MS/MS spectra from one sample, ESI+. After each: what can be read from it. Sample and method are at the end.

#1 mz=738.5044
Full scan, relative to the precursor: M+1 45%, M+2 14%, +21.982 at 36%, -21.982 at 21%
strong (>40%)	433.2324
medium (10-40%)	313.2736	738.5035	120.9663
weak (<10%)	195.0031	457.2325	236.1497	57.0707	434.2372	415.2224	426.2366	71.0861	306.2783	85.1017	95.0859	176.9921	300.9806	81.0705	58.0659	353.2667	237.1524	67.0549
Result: [M+Na]+ of C39H74NO8P; probably LNAPE 16:0/N-18:2, CCCCCC=CCC=CCCCCCCCC(=O)NCCOP(=O)(O)OCC(O)COC(=O)CCCCCCCCCCCCCCC or a near isomer. Likely class: Glycerophospholipids. (p = 0.76). Elutes at 643 s. Collision energy 40.
Possible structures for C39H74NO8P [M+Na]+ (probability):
- 0.76 LNAPE 16:0/N-18:2, CCCCCC=CCC=CCCCCCCCC(=O)NCCOP(=O)(O)OCC(O)COC(=O)CCCCCCCCCCCCCCC
- 0.24 not listed
Annotated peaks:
- 57.0707 C4H9+
- 195.0031 C3H9NaO6P+
- 236.1497 C10H22NO5+
- 313.2736 C19H37O3+
- 433.2324 C19H39NaO7P+
- 457.2325 C21H39NaO7P+
- 738.5035 C39H74NNaO8P+ precursor

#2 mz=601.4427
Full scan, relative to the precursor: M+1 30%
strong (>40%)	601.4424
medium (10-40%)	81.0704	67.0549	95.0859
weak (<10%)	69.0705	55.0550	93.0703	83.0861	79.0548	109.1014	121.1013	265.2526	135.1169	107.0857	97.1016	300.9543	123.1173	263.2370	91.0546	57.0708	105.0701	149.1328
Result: By mass alone: 149.1328 C11H17+, 135.1169 C10H15+, 123.1173 C9H15+, 121.1013 C9H13+, 109.1014 C8H13+, 107.0857 C8H11+, 105.0701 C8H9+, 97.1016 C7H13+, 95.0859 C7H11+, 93.0703 C7H9+, 91.0546 C7H7+, 83.0861 C6H11+, 81.0704 C6H9+, 79.0548 C6H7+, 69.0705 C5H9+, 67.0549 C5H7+, 55.0550 C4H7+. Candidate ion formulas, none certain: C32H61N2O8+ 0.32. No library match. Elutes at 643 s. Collision energy 40.

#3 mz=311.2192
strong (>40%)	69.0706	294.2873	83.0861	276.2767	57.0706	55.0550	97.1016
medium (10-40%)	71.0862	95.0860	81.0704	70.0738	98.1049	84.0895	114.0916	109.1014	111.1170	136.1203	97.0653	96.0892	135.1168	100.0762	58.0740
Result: Best ion formula, uncertain: C16H32NaO4+. (p = 0.76) The spectrum may be mixed. Elutes at 644 s. Collision energy 40.
Annotated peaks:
- 55.0550 C4H7+
- 57.0706 C4H9+
- 69.0706 C5H9+
- 71.0862 C5H11+
- 81.0704 C6H9+
- 83.0861 C6H11+
- 95.0860 C7H11+
- 97.0653 C6H9O+
- 97.1016 C7H13+
- 109.1014 C8H13+
- 111.1170 C8H15+
- 135.1168 C10H15+

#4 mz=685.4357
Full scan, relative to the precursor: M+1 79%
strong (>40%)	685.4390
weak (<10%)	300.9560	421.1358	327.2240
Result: Composition C42H63NaO4P+; not identified further. This ion alone may not settle the call. Elutes at 645 s. Collision energy 40.

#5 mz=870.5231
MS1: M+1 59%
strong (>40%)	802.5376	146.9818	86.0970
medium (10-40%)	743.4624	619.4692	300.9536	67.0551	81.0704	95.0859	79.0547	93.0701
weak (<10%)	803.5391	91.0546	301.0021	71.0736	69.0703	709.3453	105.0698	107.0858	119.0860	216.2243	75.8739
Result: By mass alone: 107.0858 C8H11+, 105.0698 C8H9+, 95.0859 C7H11+, 93.0701 C7H9+, 91.0546 C7H7+, 86.0970 C5H12N+, 81.0704 C6H9+, 79.0547 C6H7+, 69.0703 C5H9+, 67.0551 C5H7+. No confident formula. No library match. Elutes at 645 s. Collision energy 40.

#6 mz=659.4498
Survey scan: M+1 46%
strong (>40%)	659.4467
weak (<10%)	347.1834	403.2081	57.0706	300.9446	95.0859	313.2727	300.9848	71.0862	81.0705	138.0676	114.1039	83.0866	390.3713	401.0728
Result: By mass alone: 95.0859 C7H11+, 81.0705 C6H9+, 71.0862 C5H11+, 57.0706 C4H9+. No confident formula. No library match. Elutes at 646 s. Collision energy 40.

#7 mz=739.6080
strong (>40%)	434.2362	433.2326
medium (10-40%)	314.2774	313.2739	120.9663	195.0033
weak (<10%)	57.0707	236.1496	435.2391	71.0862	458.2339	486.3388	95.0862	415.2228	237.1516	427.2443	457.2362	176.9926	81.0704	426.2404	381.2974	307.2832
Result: Best ion formula, uncertain: C42H84NaO8+. Some main peaks are unassigned, so the spectrum may be mixed. The spectrum may be mixed. Elutes at 646 s. Collision energy 40.

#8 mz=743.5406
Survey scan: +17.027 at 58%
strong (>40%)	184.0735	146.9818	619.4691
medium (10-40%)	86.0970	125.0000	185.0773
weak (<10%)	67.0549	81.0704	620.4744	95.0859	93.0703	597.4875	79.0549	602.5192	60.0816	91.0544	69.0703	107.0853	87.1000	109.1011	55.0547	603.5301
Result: Best ion formula, uncertain: C41H77NO8P+. Elutes at 646 s. Collision energy 40.

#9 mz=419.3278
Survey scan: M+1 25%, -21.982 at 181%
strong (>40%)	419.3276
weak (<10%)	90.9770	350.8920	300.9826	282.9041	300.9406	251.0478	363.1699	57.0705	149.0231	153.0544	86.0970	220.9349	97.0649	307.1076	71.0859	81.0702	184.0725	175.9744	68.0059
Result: By mass alone: 97.0649 C6H9O+, 86.0970 C5H12N+, 81.0702 C6H9+, 71.0859 C5H11+, 57.0705 C4H9+. No confident formula. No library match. Elutes at 647 s. Collision energy 40.

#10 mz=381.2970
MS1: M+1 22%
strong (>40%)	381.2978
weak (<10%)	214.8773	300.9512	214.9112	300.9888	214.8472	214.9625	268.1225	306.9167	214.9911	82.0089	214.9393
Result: Composition C21H42NaO4+; not identified further. This ion alone may not settle the call. Elutes at 647 s. Collision energy 40.

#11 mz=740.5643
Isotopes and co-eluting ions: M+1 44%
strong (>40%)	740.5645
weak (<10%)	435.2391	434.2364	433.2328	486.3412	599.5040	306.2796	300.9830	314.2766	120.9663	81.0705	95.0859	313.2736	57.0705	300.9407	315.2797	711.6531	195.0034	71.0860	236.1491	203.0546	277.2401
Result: By mass alone: 95.0859 C7H11+, 81.0705 C6H9+, 71.0860 C5H11+, 57.0705 C4H9+. No confident formula. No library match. Elutes at 647 s. Collision energy 40.

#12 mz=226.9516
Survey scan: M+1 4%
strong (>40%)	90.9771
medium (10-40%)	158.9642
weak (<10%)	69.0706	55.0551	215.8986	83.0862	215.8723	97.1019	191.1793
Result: Likely salt cluster ion: C3HO4F3Na3+. (p = 0.97). Elutes at 648 s. Collision energy 40.

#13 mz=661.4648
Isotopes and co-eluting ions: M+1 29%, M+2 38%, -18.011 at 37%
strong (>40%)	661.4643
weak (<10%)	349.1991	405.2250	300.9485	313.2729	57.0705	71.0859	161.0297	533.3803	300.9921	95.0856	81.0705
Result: Ion C37H66NaO8+, likely [M+Na]+ of C37H66O8; structure open. Likely class: Fatty Acyls. (p = 0.96). Elutes at 648 s. Collision energy 40.
Possible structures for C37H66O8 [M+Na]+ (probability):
- 0.07 CCCCCCCCCCCCCCCC(=O)OCC(O)COC(=O)CC=CCC1C(O)CC(O)C1C=CC(O)CCCCC
- 0.06 CCCCCC(O)C=CC1C(O)CC(O)C1CC=CCC(=O)OCC(O)COC(=O)CCCCCCCCCCCCC(C)C
- 0.87 not listed
Annotated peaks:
- 57.0705 C4H9+
- 71.0859 C5H11+
- 81.0705 C6H9+
- 95.0856 C7H11+
- 349.1991 C18H30NaO5+
- 405.2250 C21H34NaO6+
- 661.4643 C37H66NaO8+ precursor

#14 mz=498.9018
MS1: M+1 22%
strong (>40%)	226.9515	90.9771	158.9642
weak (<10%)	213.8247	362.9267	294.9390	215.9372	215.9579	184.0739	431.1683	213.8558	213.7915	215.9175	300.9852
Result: Likely salt cluster ion: C7H3O10F6Na6+. (p = 0.96). Elutes at 648 s. Collision energy 40.

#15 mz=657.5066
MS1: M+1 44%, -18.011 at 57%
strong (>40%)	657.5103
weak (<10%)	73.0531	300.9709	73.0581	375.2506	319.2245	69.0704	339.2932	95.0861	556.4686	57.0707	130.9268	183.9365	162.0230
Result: Best ion formula, uncertain: C39H70NaO6+. Elutes at 648 s. Collision energy 40.

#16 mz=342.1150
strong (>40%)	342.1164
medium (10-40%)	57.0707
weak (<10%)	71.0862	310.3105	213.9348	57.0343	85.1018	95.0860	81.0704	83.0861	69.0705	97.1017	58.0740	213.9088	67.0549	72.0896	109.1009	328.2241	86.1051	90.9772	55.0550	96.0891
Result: By mass alone: 109.1009 C8H13+, 97.1017 C7H13+, 95.0860 C7H11+, 85.1018 C6H13+, 83.0861 C6H11+, 81.0704 C6H9+, 71.0862 C5H11+, 69.0705 C5H9+, 67.0549 C5H7+, 57.0707 C4H9+, 57.0343 C3H5O+, 55.0550 C4H7+. No confident formula. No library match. The spectrum may be mixed. Elutes at 648 s. Collision energy 40.

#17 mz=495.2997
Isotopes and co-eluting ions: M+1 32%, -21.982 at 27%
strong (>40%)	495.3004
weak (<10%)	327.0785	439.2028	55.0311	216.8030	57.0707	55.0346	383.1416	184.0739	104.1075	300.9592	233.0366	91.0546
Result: Composition C29H45NaO3P+; not identified further. This ion alone may not settle the call. Elutes at 649 s. Collision energy 40.

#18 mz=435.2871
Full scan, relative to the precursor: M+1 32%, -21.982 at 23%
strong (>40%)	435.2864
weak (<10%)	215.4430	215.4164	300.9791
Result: Composition C27H40NaO3+; not identified further. This ion alone may not settle the call. Elutes at 650 s. Collision energy 40.

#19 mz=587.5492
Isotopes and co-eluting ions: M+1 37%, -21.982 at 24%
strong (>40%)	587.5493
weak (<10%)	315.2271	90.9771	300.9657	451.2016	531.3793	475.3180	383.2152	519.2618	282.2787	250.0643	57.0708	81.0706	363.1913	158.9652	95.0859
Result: By mass alone: 95.0859 C7H11+, 81.0706 C6H9+. No confident formula. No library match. Elutes at 650 s. Collision energy 40.

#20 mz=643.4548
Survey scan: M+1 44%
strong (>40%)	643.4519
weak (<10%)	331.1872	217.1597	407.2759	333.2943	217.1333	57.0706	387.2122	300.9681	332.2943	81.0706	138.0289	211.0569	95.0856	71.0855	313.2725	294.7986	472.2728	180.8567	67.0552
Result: By mass alone: 95.0856 C7H11+, 81.0706 C6H9+, 71.0855 C5H11+, 57.0706 C4H9+. No confident formula. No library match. Elutes at 650 s. Collision energy 40.

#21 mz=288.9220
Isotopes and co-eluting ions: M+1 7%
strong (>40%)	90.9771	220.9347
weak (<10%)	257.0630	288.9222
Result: Likely inorganic or metal-containing ion. This scan alone may not settle the call. (p = 0.78). Elutes at 650 s. Collision energy 40.

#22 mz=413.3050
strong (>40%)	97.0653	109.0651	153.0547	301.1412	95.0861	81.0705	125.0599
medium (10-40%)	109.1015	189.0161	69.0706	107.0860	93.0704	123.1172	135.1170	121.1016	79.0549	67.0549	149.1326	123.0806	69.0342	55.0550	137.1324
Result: Ion C27H41O3+, likely [M+H]+ of C27H40O3; structure open. (p = 0.75) The spectrum may be mixed. Elutes at 651 s. Collision energy 40.
Possible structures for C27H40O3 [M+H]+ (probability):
- 0.08 Testosterone cypionate, CC12CCC(=O)C=C1CCC1C2CCC2(C)C(OC(=O)CCC3CCCC3)CCC12
- 0.04 CC(=CCCC(C)C1CCC2C3CCC4=CC(=O)CCC4(C)C3CCC12C)C(=O)O
- 0.88 not listed
Annotated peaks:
- 55.0550 C4H7+
- 67.0549 C5H7+
- 69.0342 C4H5O+
- 69.0706 C5H9+
- 79.0549 C6H7+
- 81.0705 C6H9+
- 93.0704 C7H9+
- 95.0861 C7H11+
- 97.0653 C6H9O+
- 107.0860 C8H11+
- 109.0651 C7H9O+
- 109.1015 C8H13+
- 121.1016 C9H13+
- 123.0806 C8H11O+
- 123.1172 C9H15+
- 125.0599 C7H9O2+
- 135.1170 C10H15+
- 137.1324 C10H17+
- 149.1326 C11H17+
- 153.0547 C8H9O3+

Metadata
Organism or sample type: Triticum aestivum
Acquired on: Thermo Q Exactive HF-X Orbitrap
Strain: Zhengmai 7698
Method: positive polarity, C18
Extract: 80% methanol
Material: grain
Sample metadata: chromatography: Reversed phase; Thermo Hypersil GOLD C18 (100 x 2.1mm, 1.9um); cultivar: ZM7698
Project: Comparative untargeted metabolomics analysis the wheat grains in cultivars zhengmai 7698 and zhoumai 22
